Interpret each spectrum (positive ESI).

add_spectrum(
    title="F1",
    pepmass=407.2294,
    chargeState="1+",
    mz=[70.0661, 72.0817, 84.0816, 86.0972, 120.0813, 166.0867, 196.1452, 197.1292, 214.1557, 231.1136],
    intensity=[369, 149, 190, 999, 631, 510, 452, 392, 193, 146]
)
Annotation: Tentatively Gln-Leu-Phe, CC(C)CC(NC(=O)C(N)CCC(N)=O)C(=O)NC(Cc1ccccc1)C(=O)O or a related isomer (C20H30N4O5, [M+H]+). Observed at 10.5 min.
Peak formulas, by exact mass: 70.0661 C4H8N+; 72.0817 C4H10N+; 84.0816 C5H10N+; 86.0972 C5H12N+; 120.0813 C8H10N+; 166.0867 C9H12NO2+; 196.1452 C10H18N3O+; 197.1292 C10H17N2O2+; 214.1557 C10H20N3O2+ (loss of C10H11NO3); 231.1136 C13H15N2O2+ (loss of C7H16N2O3)

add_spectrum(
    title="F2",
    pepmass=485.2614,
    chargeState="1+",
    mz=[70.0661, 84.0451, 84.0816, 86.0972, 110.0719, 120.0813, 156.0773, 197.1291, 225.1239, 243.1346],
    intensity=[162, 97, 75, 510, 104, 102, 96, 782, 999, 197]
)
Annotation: Best ion formula, uncertain: C22H37N4O8+. Observed at 10.5 min.
Peak formulas, by exact mass: 70.0661 C4H8N+; 84.0451 C4H6NO+; 84.0816 C5H10N+; 86.0972 C5H12N+; 110.0719 C5H8N3+; 120.0813 C8H10N+; 156.0773 C6H10N3O2+; 197.1291 C10H17N2O2+; 225.1239 C11H17N2O3+; 243.1346 C11H19N2O4+

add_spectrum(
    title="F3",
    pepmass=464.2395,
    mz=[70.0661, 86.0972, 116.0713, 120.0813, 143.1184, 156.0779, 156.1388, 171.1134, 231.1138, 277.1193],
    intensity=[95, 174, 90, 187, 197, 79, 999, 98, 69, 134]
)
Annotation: Best ion formula, uncertain: C21H35N3NaO7+. Another ion of the same compound would help confirm this. Observed at 10.5 min.
Peak formulas, by exact mass: 70.0661 C4H8N+; 86.0972 C5H12N+; 116.0713 C5H10NO2+; 120.0813 C8H10N+; 143.1184 C7H15N2O+; 156.0779 C6H10N3O2+; 156.1388 C9H18NO+; 171.1134 C8H15N2O2+; 231.1138 C13H15N2O2+; 277.1193 C14H17N2O4+ (loss of C7H18NNaO3)

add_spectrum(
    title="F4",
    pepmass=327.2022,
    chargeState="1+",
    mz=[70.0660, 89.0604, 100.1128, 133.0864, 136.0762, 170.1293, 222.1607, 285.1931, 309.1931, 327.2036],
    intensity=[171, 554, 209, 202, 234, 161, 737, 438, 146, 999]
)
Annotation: Ion C15H27N4O4+, likely [M+H]+ of C15H26N4O4; structure open. Observed at 10.4 min.
Peak formulas, by exact mass: 70.0660 C4H8N+; 100.1128 C6H14N+; 136.0762 C8H10NO+ (loss of C7H17N3O3); 170.1293 C8H16N3O+ (loss of C7H11NO3); 222.1607 C12H20N3O+ (loss of C3H7NO3); 285.1931 C13H25N4O3+ (loss of C2H2O); 309.1931 C15H25N4O3+ (loss of H2O); 327.2036 C15H27N4O4+ (precursor)

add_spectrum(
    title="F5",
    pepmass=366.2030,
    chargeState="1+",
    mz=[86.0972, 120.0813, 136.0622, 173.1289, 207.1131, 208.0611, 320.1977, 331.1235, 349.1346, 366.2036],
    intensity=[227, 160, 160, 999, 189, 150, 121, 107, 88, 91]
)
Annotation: Tentatively Ser-Leu-Phe, CC(C)CC(NC(=O)C(N)CO)C(=O)NC(Cc1ccccc1)C(=O)O or a related isomer (C18H27N3O5, [M+H]+). Observed at 10.4 min.
Ranked candidates for C18H27N3O5 [M+H]+: Ser-Leu-Phe, CC(C)CC(NC(=O)C(N)CO)C(=O)NC(Cc1ccccc1)C(=O)O 0.13; Ser-Ile-Phe, CCC(C)C(NC(=O)C(N)CO)C(=O)NC(Cc1ccccc1)C(=O)O 0.07; not listed 0.80
Peak formulas, by exact mass: 86.0972 C5H12N+; 120.0813 C8H10N+; 173.1289 C8H17N2O2+ (loss of C10H11NO3); 207.1131 C11H15N2O2+ (loss of C7H13NO3); 208.0611 C10H10NO4+ (loss of C8H18N2O); 320.1977 C17H26N3O3+ (loss of CH2O2); 366.2036 C18H28N3O5+ (precursor)

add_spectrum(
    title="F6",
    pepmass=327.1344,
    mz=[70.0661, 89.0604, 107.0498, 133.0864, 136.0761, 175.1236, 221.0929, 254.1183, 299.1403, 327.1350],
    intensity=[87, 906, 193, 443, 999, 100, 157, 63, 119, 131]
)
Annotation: Tentatively O=C1NC(Cc2ccc(O)cc2)C(=O)NC1Cc1ccc(O)cc1 or a related isomer (C18H18N2O4, [M+H]+). Observed at 10.4 min.
Ranked candidates for C18H18N2O4 [M+H]+: O=C1NC(Cc2ccc(O)cc2)C(=O)NC1Cc1ccc(O)cc1 0.31; not listed 0.69
Peak formulas, by exact mass: 70.0661 C4H8N+; 107.0498 C7H7O+; 136.0761 C8H10NO+ (loss of C10H9NO3); 175.1236 C11H15N2+ (loss of C7H4O4); 221.0929 C11H13N2O3+ (loss of C7H6O); 254.1183 C16H16NO2+ (loss of C2H3NO2); 299.1403 C17H19N2O3+ (loss of CO); 327.1350 C18H19N2O4+ (precursor)

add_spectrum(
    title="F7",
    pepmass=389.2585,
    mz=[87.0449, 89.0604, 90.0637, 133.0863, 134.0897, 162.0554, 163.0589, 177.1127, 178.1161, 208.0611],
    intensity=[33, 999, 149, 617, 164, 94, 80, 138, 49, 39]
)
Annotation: [M+NH4]+ of C16H34O9, probably Octaethylene glycol, OCCOCCOCCOCCOCCOCCOCCOCCO. What was isolated is the M+1 isotope of that ion. Observed at 10.4 min.

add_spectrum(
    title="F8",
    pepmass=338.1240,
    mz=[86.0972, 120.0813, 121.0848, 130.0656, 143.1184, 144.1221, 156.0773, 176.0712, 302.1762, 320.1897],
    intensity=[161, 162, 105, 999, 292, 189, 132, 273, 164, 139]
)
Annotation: Ion C16H20NO7+, likely [M+H]+ of C16H19NO7; structure open. Observed at 10.5 min.
Ranked candidates for C16H19NO7 [M+H]+: 1-DL-(Indole-3-acetyl)-myo-inositol, O=C(Cc1c[nH]c2ccccc12)OC1C(O)C(O)C(O)C(O)C1O 0.14; Iaa-glucose, O=C(Cc1c[nH]c2ccccc12)OC1OC(CO)C(O)C(O)C1O 0.08; N-glucopyranosyl indole-3-acetic acid, O=C(O)Cc1cn(C2OC(CO)C(O)C(O)C2O)c2ccccc12 0.04; not listed 0.74
Peak formulas, by exact mass: 86.0972 C5H12N+; 120.0813 C8H10N+; 130.0656 C9H8N+; 176.0712 C10H10NO2+ (loss of C6H10O5)

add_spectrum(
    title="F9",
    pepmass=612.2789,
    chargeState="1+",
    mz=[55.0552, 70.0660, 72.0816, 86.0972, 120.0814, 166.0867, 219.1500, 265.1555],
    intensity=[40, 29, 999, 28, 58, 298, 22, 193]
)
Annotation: Fragments with one fitting formula: 120.0814 C8H10N+, 72.0816 C4H10N+. Observed at 10.4 min.

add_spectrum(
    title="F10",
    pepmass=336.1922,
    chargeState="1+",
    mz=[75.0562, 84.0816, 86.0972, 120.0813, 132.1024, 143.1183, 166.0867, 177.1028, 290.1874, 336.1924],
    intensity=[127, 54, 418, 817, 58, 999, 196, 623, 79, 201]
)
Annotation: Tentatively Gly-Leu-Phe, CC(C)CC(NC(=O)CN)C(=O)NC(Cc1ccccc1)C(=O)O or a related isomer (C17H25N3O4, [M+H]+). Observed at 10.5 min.
Ranked candidates for C17H25N3O4 [M+H]+: Gly-Leu-Phe, CC(C)CC(NC(=O)CN)C(=O)NC(Cc1ccccc1)C(=O)O 0.15; Gly-Phe-Leu, CC(C)CC(NC(=O)C(Cc1ccccc1)NC(=O)CN)C(=O)O 0.05; Gly-Phe-Ile, CCC(C)C(NC(=O)C(Cc1ccccc1)NC(=O)CN)C(=O)O 0.05; Gly-Ile-Phe, CCC(C)C(NC(=O)CN)C(=O)NC(Cc1ccccc1)C(=O)O 0.05; not listed 0.70
Peak formulas, by exact mass: 75.0562 C2H7N2O+; 84.0816 C5H10N+; 86.0972 C5H12N+; 120.0813 C8H10N+; 132.1024 C6H14NO2+; 143.1183 C7H15N2O+ (loss of C10H11NO3); 166.0867 C9H12NO2+ (loss of C8H14N2O2); 177.1028 C10H13N2O+ (loss of C7H13NO3); 290.1874 C16H24N3O2+ (loss of CH2O2); 336.1924 C17H26N3O4+ (precursor)

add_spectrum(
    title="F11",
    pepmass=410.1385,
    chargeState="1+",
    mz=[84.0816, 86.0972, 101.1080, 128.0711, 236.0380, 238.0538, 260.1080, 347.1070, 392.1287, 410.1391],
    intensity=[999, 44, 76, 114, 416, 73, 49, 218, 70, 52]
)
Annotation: Ion C18H24N3O6S+, likely [M+H]+ of C18H23N3O6S; structure open. Observed at 10.4 min.
Peak formulas, by exact mass: 84.0816 C5H10N+; 86.0972 C5H12N+; 101.1080 C5H13N2+; 128.0711 C6H10NO2+; 236.0380 C11H10NO3S+ (loss of C7H14N2O3); 238.0538 C11H12NO3S+ (loss of C7H12N2O3); 260.1080 C10H18N3O3S+ (loss of C8H6O3); 347.1070 C17H19N2O4S+ (loss of CH5NO2); 392.1287 C18H22N3O5S+ (loss of H2O); 410.1391 C18H24N3O6S+ (precursor)

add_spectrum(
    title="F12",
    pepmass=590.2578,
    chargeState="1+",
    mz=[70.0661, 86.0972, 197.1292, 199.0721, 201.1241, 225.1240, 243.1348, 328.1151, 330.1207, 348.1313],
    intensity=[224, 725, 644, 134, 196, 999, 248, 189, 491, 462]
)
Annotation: Fragments with one fitting formula: 86.0972 C5H12N+, 70.0661 C4H8N+. Candidate ion formulas, none certain: C25H40N3O13+ (97% of fragment height). Observed at 10.5 min.

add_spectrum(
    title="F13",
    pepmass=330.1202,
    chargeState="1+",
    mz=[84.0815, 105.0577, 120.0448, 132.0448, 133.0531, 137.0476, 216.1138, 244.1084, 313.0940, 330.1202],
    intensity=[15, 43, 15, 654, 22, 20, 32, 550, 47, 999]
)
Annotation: Unassigned. Observed at 10.4 min.

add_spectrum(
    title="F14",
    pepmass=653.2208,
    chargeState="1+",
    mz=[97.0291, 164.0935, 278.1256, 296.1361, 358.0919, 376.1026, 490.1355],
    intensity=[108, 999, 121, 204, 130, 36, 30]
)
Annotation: Tentatively CN(C)c1ncnc2c1ncn2C1OC(COP(=O)(O)OCC2OC(n3cnc4c(N(C)C)ncnc43)C(O)C2O)C(O)C1O or a related isomer (C24H33N10O10P, [M+H]+). Observed at 10.5 min.
Ranked candidates for C24H33N10O10P [M+H]+: CN(C)c1ncnc2c1ncn2C1OC(COP(=O)(O)OCC2OC(n3cnc4c(N(C)C)ncnc43)C(O)C2O)C(O)C1O 0.35; CN(C)c1ncnc2c1ncn2C1OC(COP(=O)(O)OC2C(CO)OC(n3cnc4c(N(C)C)ncnc43)C2O)C(O)C1O (in silico) 0.05; CN(C)c1ncnc2c1ncn2C1OC(COP(=O)(O)OC2C(O)C(CO)OC2n2cnc3c(N(C)C)ncnc32)C(O)C1O (in silico) 0.05; not listed 0.55
Peak formulas, by exact mass: 97.0291 C5H5O2+

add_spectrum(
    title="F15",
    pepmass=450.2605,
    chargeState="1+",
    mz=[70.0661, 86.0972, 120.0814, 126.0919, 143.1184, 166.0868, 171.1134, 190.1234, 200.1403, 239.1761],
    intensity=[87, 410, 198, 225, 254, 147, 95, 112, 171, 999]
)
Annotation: Ion C23H36N3O6+, likely [M+H]+ of C23H35N3O6; structure open. Observed at 10.4 min.
Peak formulas, by exact mass: 70.0661 C4H8N+; 86.0972 C5H12N+; 120.0814 C8H10N+; 126.0919 C7H12NO+; 143.1184 C7H15N2O+; 166.0868 C9H12NO2+; 171.1134 C8H15N2O2+; 190.1234 C12H16NO+; 200.1403 C9H18N3O2+; 239.1761 C13H23N2O2+

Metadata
Organism or sample type: Mus musculus
Acquired on: Q-Exactive
Study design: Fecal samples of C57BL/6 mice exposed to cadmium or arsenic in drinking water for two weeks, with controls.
Strain: C57BL/6
Time: 2 weeks exposure
Medium: drinking water
Material: feces
Method: nanoLC Q-Exactive positive DDA
Project: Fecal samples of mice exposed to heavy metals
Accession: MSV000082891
